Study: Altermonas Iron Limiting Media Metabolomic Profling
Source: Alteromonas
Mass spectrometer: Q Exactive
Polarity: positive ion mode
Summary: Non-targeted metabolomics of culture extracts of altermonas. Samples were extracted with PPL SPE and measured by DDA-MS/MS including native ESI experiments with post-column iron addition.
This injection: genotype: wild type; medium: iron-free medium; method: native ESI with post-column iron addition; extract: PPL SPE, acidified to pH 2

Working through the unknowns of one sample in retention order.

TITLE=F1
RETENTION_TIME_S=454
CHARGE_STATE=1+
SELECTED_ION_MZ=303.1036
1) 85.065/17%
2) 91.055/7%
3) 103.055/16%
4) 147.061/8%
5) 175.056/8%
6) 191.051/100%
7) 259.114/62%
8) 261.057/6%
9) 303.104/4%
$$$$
Losses from the precursor: CO2 to 259.114. Formula candidates: C17H16FO4+ 0.58. The first would be C17H15FO4 as [M+H]+. Assuming C17H16FO4+: assigned ions: 259.114 C16H16FO2+, 191.051 C11H8FO2+, 175.056 C11H8FO+, 85.065 C5H9O+.

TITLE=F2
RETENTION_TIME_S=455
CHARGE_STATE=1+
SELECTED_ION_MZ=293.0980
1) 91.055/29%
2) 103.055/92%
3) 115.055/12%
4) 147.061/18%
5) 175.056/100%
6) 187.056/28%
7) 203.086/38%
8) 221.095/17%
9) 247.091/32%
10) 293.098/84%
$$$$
Losses from the precursor: CH2O2 to 247.091. Fragments with one fitting formula: 115.055 C9H7+, 103.055 C8H7+, 91.055 C7H7+. Commonly read as 91.055 (benzyl or tropylium), though other structures fit.

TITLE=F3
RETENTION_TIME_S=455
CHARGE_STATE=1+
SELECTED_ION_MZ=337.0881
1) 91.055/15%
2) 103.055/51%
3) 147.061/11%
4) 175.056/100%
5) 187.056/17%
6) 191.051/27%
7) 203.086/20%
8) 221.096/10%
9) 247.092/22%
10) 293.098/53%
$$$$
Losses from the precursor: CO2 to 293.098. Fragments with one fitting formula: 103.055 C8H7+, 91.055 C7H7+. Commonly read as 91.055 (benzyl or tropylium), though other structures fit. Formula candidates: C20H14FO4+ 0.39.

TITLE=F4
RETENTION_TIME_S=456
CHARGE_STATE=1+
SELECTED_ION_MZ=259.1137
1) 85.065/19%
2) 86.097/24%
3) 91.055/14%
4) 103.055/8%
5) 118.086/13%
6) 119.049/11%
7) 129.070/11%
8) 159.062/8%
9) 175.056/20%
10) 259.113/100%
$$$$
Fragments with one fitting formula: 129.070 C10H9+, 103.055 C8H7+, 91.055 C7H7+. Commonly read as 91.055 (benzyl or tropylium), though other structures fit.

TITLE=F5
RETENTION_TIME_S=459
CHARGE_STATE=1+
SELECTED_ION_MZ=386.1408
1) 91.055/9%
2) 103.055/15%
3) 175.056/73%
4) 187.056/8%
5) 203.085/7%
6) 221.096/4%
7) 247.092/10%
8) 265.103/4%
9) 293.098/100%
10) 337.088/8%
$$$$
Fragments with one fitting formula: 103.055 C8H7+, 91.055 C7H7+. Formula candidates: C21H21FNO5+ 0.40.

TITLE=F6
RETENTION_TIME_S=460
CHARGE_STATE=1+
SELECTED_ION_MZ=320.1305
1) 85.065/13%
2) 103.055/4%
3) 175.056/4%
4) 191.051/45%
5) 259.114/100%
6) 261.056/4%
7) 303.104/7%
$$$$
Fragments with one fitting formula: 85.065 C5H9O+. Formula candidates: C17H19FNO4+ 0.16.

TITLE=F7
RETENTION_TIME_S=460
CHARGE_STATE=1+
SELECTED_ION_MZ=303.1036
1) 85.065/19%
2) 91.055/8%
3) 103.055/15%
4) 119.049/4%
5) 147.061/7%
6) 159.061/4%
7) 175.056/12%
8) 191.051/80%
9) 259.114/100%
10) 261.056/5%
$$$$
Losses from the precursor: CO2 to 259.114. Fragments with one fitting formula: 103.055 C8H7+, 91.055 C7H7+, 85.065 C5H9O+. Formula candidates: C17H16FO4+ 0.23.

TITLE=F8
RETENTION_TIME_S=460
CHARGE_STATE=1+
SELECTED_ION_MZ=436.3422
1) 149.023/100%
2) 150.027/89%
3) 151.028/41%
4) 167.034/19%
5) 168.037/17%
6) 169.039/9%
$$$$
The ion is C26H46NO4+. This scan alone may not settle the call. Much of the strong signal is not assigned to this ion.

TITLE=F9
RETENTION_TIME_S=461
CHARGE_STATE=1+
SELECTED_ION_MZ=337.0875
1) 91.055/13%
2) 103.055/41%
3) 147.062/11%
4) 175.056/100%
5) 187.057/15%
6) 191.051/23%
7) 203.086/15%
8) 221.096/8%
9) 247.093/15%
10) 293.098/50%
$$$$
Losses from the precursor: CO2 to 293.098. Fragments with one fitting formula: 103.055 C8H7+, 91.055 C7H7+.

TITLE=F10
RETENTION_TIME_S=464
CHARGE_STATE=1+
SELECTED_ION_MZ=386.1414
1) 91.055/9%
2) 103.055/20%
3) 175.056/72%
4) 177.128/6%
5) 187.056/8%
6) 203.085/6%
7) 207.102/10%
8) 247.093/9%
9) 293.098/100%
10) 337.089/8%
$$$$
Fragments with one fitting formula: 103.055 C8H7+, 91.055 C7H7+.

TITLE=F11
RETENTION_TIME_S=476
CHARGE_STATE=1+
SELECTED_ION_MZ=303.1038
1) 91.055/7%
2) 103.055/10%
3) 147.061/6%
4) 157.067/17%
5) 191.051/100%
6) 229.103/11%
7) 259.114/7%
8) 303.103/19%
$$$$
Losses from the precursor: C2H2O3 to 229.103. Fragments with one fitting formula: 103.055 C8H7+, 91.055 C7H7+. Formula candidates: C17H16FO4+ 0.48.

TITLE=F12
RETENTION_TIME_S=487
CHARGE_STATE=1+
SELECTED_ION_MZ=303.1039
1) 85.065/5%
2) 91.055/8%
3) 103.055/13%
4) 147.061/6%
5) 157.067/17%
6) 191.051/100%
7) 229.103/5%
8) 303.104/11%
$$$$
Fragments with one fitting formula: 103.055 C8H7+, 91.055 C7H7+, 85.065 C5H9O+. Formula candidates: C17H16FO4+ 0.26.

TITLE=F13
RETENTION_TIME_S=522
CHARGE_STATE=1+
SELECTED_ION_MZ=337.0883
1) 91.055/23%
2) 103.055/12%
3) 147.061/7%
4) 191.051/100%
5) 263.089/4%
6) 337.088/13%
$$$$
Fragments with one fitting formula: 103.055 C8H7+, 91.055 C7H7+. Commonly read as 91.055 (benzyl or tropylium), though other structures fit.

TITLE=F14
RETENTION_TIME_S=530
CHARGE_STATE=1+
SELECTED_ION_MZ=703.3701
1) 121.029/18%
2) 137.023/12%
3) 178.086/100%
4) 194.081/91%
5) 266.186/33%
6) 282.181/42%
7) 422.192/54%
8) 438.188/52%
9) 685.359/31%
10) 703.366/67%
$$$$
Losses from the precursor: H2O to 685.359. Formula candidates: C42H50F3N2O4+ 0.83; C39H51N4O8+ 0.14. The first would be C42H49F3N2O4 as [M+H]+. Assuming C42H50F3N2O4+: assigned ions: 685.359 C42H48F3N2O3+, 194.081 C10H12NO3+, 178.086 C10H12NO2+.

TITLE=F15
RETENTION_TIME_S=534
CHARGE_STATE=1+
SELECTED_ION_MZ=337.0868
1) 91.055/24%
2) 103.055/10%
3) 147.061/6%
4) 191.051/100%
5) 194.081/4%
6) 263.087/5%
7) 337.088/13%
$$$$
Fragments with one fitting formula: 103.055 C8H7+, 91.055 C7H7+. Commonly read as 91.055 (benzyl or tropylium), though other structures fit.

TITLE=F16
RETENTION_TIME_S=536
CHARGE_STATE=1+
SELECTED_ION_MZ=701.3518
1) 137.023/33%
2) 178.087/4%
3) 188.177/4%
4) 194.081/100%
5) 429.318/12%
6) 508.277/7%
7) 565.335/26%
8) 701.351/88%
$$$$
C34H49N6O10+; most likely C34H48N6O10 as [M+H]+. No structure assigned.
Candidates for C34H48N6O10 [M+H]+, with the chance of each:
- 0.19 O=C(CC1(O)CC(=O)N(CCCCNCCCNC(=O)c2ccc(O)c(O)c2)C1=O)NCCCCNCCCNC(=O)c1ccc(O)c(O)c1
- 0.81 none of these

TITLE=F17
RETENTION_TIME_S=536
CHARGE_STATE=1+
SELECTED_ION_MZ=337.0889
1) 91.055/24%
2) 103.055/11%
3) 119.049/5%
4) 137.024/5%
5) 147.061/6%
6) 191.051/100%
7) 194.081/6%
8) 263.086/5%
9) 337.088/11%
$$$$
Fragments with one fitting formula: 103.055 C8H7+, 91.055 C7H7+. Commonly read as 91.055 (benzyl or tropylium), though other structures fit.

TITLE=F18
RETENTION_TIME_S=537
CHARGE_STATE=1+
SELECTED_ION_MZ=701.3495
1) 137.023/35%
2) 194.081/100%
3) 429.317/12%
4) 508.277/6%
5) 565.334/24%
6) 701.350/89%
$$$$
Peaks explained: 508.277 C24H38N5O7+, 194.081 C10H12NO3+, 137.023 C7H5O3+. C34H49N6O10+; most likely C34H48N6O10 as [M+H]+. No structure assigned.
Candidates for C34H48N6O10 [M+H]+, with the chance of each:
- 0.19 O=C(CC1(O)CC(=O)N(CCCCNCCCNC(=O)c2ccc(O)c(O)c2)C1=O)NCCCCNCCCNC(=O)c1ccc(O)c(O)c1
- 0.81 none of these

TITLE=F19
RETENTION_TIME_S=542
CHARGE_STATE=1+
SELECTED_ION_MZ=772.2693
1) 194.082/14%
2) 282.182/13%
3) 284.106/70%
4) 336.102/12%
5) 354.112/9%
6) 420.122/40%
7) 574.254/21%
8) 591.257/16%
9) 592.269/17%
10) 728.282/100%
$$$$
Losses from the precursor: CO2 to 728.282.

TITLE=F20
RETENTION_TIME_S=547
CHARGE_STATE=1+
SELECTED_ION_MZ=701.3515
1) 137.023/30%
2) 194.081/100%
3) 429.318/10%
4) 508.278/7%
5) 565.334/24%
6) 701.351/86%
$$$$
Fragments: 429.318 C20H41N6O4+, 194.081 C10H12NO3+, 137.023 C7H5O3+. C34H49N6O10+; most likely C34H48N6O10 as [M+H]+. No structure assigned.
Candidates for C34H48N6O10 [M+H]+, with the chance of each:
- 0.19 O=C(CC1(O)CC(=O)N(CCCCNCCCNC(=O)c2ccc(O)c(O)c2)C1=O)NCCCCNCCCNC(=O)c1ccc(O)c(O)c1
- 0.81 none of these

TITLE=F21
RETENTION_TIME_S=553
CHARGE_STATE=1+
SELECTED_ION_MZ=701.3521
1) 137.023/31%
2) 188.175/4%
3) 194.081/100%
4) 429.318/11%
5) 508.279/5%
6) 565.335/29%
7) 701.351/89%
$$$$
Fragment formulas: 429.318 C20H41N6O4+, 194.081 C10H12NO3+, 188.175 C9H22N3O+, 137.023 C7H5O3+. C34H49N6O10+; most likely C34H48N6O10 as [M+H]+. No structure assigned.
Candidates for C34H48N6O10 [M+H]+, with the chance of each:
- 0.19 O=C(CC1(O)CC(=O)N(CCCCNCCCNC(=O)c2ccc(O)c(O)c2)C1=O)NCCCCNCCCNC(=O)c1ccc(O)c(O)c1
- 0.81 none of these

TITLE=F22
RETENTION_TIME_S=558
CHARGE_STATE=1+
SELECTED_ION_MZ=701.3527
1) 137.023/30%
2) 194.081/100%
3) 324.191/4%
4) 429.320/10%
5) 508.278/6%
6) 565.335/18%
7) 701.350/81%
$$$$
Fragment formulas: 508.278 C24H38N5O7+, 324.191 C16H26N3O4+, 194.081 C10H12NO3+, 137.023 C7H5O3+. C34H49N6O10+; most likely C34H48N6O10 as [M+H]+. No structure assigned.
Candidates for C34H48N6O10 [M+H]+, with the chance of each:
- 0.19 O=C(CC1(O)CC(=O)N(CCCCNCCCNC(=O)c2ccc(O)c(O)c2)C1=O)NCCCCNCCCNC(=O)c1ccc(O)c(O)c1
- 0.81 none of these

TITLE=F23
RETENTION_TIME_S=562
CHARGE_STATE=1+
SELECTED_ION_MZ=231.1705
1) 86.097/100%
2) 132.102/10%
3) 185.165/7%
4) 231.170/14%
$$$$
Peaks explained: 185.165 C10H21N2O+, 132.102 C6H14NO2+, 86.097 C5H12N+. Tentatively H-Ile-Val-OH, CCC(C)C(N)C(=O)NC(C(=O)O)C(C)C or a related isomer (C11H22N2O3, [M+H]+).
Candidates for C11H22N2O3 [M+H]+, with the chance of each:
- 0.26 H-Ile-Val-OH, CCC(C)C(N)C(=O)NC(C(=O)O)C(C)C
- 0.06 Leucylvaline, CC(C)CC(N)C(=O)NC(C(=O)O)C(C)C
- 0.68 none of these

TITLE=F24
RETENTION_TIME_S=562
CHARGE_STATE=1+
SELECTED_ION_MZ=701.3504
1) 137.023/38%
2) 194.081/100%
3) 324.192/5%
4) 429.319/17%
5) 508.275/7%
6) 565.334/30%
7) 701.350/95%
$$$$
Fragment formulas: 508.275 C24H38N5O7+, 194.081 C10H12NO3+, 137.023 C7H5O3+. C34H49N6O10+; most likely C34H48N6O10 as [M+H]+. No structure assigned. Likely class: Benzene and substituted derivatives.
Candidates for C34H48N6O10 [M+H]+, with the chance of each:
- 0.19 O=C(CC1(O)CC(=O)N(CCCCNCCCNC(=O)c2ccc(O)c(O)c2)C1=O)NCCCCNCCCNC(=O)c1ccc(O)c(O)c1
- 0.81 none of these

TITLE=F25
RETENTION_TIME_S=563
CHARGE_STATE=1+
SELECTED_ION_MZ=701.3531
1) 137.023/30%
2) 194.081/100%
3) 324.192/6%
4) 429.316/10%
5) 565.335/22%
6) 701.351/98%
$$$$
C34H49N6O10+; most likely C34H48N6O10 as [M+H]+. No structure assigned.
Candidates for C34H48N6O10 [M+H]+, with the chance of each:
- 0.19 O=C(CC1(O)CC(=O)N(CCCCNCCCNC(=O)c2ccc(O)c(O)c2)C1=O)NCCCCNCCCNC(=O)c1ccc(O)c(O)c1
- 0.81 none of these

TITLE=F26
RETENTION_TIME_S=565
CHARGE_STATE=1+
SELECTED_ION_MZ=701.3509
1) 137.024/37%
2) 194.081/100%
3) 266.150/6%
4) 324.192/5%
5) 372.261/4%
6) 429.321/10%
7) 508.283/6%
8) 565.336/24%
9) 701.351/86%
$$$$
Fragment formulas: 194.081 C10H12NO3+, 137.024 C7H5O3+. C34H49N6O10+; most likely C34H48N6O10 as [M+H]+. No structure assigned.
Candidates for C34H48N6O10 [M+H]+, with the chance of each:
- 0.19 O=C(CC1(O)CC(=O)N(CCCCNCCCNC(=O)c2ccc(O)c(O)c2)C1=O)NCCCCNCCCNC(=O)c1ccc(O)c(O)c1
- 0.81 none of these

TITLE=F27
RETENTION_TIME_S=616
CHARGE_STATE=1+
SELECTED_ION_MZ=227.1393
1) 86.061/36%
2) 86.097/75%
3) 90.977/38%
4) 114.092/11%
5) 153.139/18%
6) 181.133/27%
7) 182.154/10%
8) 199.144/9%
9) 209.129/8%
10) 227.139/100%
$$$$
Losses from the precursor: H2O to 209.129, CO to 199.144, CH2O2 to 181.133, C2H2O3 to 153.139. Fragment formulas: 181.133 C10H17N2O+, 153.139 C9H17N2+, 86.097 C5H12N+, 86.061 C4H8NO+. C11H19N2O3+; most likely C11H18N2O3 as [M+H]+. No structure assigned.
Candidates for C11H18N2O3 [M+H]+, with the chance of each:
- 0.15 cyclo(L-Leu-L-4-Hyp), CC(C)CC1NC(=O)C2CC(O)CN2C1=O
- 0.11 CC(C)CC1NC(=O)C2C(O)CCN2C1=O
- 0.06 CCC(C)C1NC(=O)C2CC(O)CN2C1=O
- 0.04 CCC(C)C1NC(=O)C2C(O)CCN2C1=O
- 0.03 CC(C)CC1N=C(O)C2CCC(O)N2C1=O
- 0.61 none of these

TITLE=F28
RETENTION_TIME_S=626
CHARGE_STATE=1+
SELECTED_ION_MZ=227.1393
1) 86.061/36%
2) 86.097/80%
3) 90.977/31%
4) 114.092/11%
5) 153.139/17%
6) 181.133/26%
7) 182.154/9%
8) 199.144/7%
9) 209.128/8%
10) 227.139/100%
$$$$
Losses from the precursor: CH2O2 to 181.133, C2H2O3 to 153.139. Fragments: 181.133 C10H17N2O+, 86.097 C5H12N+, 86.061 C4H8NO+. C11H19N2O3+; most likely C11H18N2O3 as [M+H]+. No structure assigned.
Candidates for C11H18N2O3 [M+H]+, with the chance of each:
- 0.15 cyclo(L-Leu-L-4-Hyp), CC(C)CC1NC(=O)C2CC(O)CN2C1=O
- 0.11 CC(C)CC1NC(=O)C2C(O)CCN2C1=O
- 0.06 CCC(C)C1NC(=O)C2CC(O)CN2C1=O
- 0.04 CCC(C)C1NC(=O)C2C(O)CCN2C1=O
- 0.03 CC(C)CC1N=C(O)C2CCC(O)N2C1=O
- 0.61 none of these

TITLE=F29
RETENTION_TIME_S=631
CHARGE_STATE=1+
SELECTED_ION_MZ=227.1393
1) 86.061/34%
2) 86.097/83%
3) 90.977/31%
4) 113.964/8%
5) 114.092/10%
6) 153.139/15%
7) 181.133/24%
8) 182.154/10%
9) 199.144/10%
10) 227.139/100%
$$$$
Losses from the precursor: CO to 199.144, CH2O2 to 181.133, C2H2O3 to 153.139. Fragments: 181.133 C10H17N2O+, 86.097 C5H12N+, 86.061 C4H8NO+. C11H19N2O3+; most likely C11H18N2O3 as [M+H]+. No structure assigned. Likely class: Carboxylic acids and derivatives.
Candidates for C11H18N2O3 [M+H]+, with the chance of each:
- 0.15 cyclo(L-Leu-L-4-Hyp), CC(C)CC1NC(=O)C2CC(O)CN2C1=O
- 0.11 CC(C)CC1NC(=O)C2C(O)CCN2C1=O
- 0.06 CCC(C)C1NC(=O)C2CC(O)CN2C1=O
- 0.04 CCC(C)C1NC(=O)C2C(O)CCN2C1=O
- 0.03 CC(C)CC1N=C(O)C2CCC(O)N2C1=O
- 0.61 none of these

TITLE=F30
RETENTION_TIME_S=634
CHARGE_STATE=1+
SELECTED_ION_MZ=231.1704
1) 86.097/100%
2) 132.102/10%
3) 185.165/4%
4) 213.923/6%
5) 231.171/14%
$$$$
Assigned ions: 185.165 C10H21N2O+, 132.102 C6H14NO2+, 86.097 C5H12N+. Tentatively H-Ile-Val-OH, CCC(C)C(N)C(=O)NC(C(=O)O)C(C)C or a related isomer (C11H22N2O3, [M+H]+).
Candidates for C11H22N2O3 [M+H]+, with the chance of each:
- 0.25 H-Ile-Val-OH, CCC(C)C(N)C(=O)NC(C(=O)O)C(C)C
- 0.06 Leucylvaline, CC(C)CC(N)C(=O)NC(C(=O)O)C(C)C
- 0.69 none of these

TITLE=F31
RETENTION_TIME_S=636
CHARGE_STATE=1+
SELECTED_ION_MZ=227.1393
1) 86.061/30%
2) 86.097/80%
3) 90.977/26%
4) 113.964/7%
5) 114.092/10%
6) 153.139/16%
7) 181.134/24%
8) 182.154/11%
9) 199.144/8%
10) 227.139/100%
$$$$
Losses from the precursor: CO to 199.144, CH2O2 to 181.134, C2H2O3 to 153.139. Main product ions: 181.134 C10H17N2O+, 86.097 C5H12N+, 86.061 C4H8NO+. C11H19N2O3+; most likely C11H18N2O3 as [M+H]+. No structure assigned.
Candidates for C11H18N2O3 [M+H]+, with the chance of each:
- 0.15 cyclo(L-Leu-L-4-Hyp), CC(C)CC1NC(=O)C2CC(O)CN2C1=O
- 0.11 CC(C)CC1NC(=O)C2C(O)CCN2C1=O
- 0.06 CCC(C)C1NC(=O)C2CC(O)CN2C1=O
- 0.04 CCC(C)C1NC(=O)C2C(O)CCN2C1=O
- 0.03 CC(C)CC1N=C(O)C2CCC(O)N2C1=O
- 0.61 none of these

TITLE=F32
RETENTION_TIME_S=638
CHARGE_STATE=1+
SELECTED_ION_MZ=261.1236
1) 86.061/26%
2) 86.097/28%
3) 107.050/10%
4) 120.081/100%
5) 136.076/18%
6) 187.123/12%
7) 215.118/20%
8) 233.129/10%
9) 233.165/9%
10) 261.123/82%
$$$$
Losses from the precursor: CH2O2 to 215.118, C2H2O3 to 187.123. Assigned ions: 120.081 C8H10N+, 86.097 C5H12N+, 86.061 C4H8NO+. [M+H]+ of C14H16N2O3; probably cyclo(-L-Phe-D-6-Hyp), O=C1C(Cc2ccccc2)N=C(O)C2(O)CCCN12 or a near isomer.
Candidates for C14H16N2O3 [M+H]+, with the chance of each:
- 0.30 cyclo(Phe-4-Hyp), O=C1C(Cc2ccccc2)N=C(O)C2CC(O)CN12
- 0.22 cyclo(-L-Phe-D-6-Hyp), O=C1C(Cc2ccccc2)N=C(O)C2(O)CCCN12
- 0.08 O=C1NC(Cc2ccccc2)C(=O)N2CCC(O)C12
- 0.06 3S-hydroxylcyclo(S-Pro-S-Phe), O=C1NC(Cc2ccccc2)C(=O)N2C(O)CCC12
- 0.34 none of these

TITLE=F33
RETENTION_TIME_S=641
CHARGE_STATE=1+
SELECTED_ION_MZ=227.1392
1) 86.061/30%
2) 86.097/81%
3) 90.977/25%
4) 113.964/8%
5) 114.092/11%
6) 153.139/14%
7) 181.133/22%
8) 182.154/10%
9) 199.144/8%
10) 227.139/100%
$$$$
Losses from the precursor: CH2O2 to 181.133, C2H2O3 to 153.139. Main product ions: 199.144 C10H19N2O2+, 181.133 C10H17N2O+, 153.139 C9H17N2+, 114.092 C6H12NO+, 86.097 C5H12N+, 86.061 C4H8NO+. C11H19N2O3+; most likely C11H18N2O3 as [M+H]+. No structure assigned.
Candidates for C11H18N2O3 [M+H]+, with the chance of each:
- 0.15 cyclo(L-Leu-L-4-Hyp), CC(C)CC1NC(=O)C2CC(O)CN2C1=O
- 0.11 CC(C)CC1NC(=O)C2C(O)CCN2C1=O
- 0.06 CCC(C)C1NC(=O)C2CC(O)CN2C1=O
- 0.04 CCC(C)C1NC(=O)C2C(O)CCN2C1=O
- 0.03 CC(C)CC1N=C(O)C2CCC(O)N2C1=O
- 0.61 none of these

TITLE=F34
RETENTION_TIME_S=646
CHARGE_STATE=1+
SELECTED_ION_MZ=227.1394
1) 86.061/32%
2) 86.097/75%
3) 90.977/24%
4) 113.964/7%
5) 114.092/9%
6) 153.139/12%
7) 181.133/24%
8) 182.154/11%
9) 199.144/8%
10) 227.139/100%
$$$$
Losses from the precursor: CO to 199.144, CH2O2 to 181.133, C2H2O3 to 153.139. Fragments: 86.097 C5H12N+, 86.061 C4H8NO+. C11H19N2O3+; most likely C11H18N2O3 as [M+H]+. No structure assigned.
Candidates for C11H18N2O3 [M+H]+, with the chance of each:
- 0.15 cyclo(L-Leu-L-4-Hyp), CC(C)CC1NC(=O)C2CC(O)CN2C1=O
- 0.11 CC(C)CC1NC(=O)C2C(O)CCN2C1=O
- 0.06 CCC(C)C1NC(=O)C2CC(O)CN2C1=O
- 0.04 CCC(C)C1NC(=O)C2C(O)CCN2C1=O
- 0.03 CC(C)CC1N=C(O)C2CCC(O)N2C1=O
- 0.61 none of these
